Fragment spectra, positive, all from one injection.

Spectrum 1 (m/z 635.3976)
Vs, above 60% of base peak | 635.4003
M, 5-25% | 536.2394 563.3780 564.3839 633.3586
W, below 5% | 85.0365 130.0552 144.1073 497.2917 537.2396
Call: Best ion formula, uncertain: C30H60NaO12+. Another ion of the same compound would help confirm this. Eluted at 6.0 min.

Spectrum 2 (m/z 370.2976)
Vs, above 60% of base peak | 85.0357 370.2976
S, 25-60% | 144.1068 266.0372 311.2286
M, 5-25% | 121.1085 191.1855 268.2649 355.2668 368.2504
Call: Composition C21H40NO4+; not identified further. Much of the strong signal is not assigned to this ion. Eluted at 6.0 min.

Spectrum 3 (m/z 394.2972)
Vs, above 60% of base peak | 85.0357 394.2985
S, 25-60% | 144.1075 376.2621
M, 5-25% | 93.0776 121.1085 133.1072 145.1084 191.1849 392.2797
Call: Composition C23H40NO4+; not identified further. This scan alone may not settle the call. Eluted at 6.0 min.

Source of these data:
Organism or sample type: Mus musculus
Acquired on: impact
Preparation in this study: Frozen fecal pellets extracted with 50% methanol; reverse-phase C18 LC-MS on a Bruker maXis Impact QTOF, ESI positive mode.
Run details: infection phase: post; method: LC-MS C18 positive ESI, maXis Impact; material: feces; time: day 35 post-infection; extract: 50% methanol; latitude and longitude as deposited: 32.84 N, 117.26 W; treatment: Trypanosoma cruzi infection (CL+Luc); health: Chagas disease (infected)
